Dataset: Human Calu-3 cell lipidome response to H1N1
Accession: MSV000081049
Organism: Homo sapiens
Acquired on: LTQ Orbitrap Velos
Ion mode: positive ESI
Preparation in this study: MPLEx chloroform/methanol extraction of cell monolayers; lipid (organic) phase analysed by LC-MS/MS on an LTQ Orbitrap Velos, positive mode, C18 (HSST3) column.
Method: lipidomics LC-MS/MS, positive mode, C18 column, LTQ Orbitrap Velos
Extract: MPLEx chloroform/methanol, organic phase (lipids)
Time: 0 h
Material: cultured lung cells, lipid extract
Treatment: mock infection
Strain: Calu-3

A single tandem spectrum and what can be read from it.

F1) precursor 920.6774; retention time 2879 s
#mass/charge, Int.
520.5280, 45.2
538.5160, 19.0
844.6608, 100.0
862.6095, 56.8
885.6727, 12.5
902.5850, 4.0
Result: Ion C48H94N3O13+, likely [M+NH4]+ of C48H90N2O13; structure open. This scan alone may not settle the call.
Assigned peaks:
  862.6095 C45H86N2O13+•
  844.6608 C46H90N3O10+ (C2H4O3 lost)
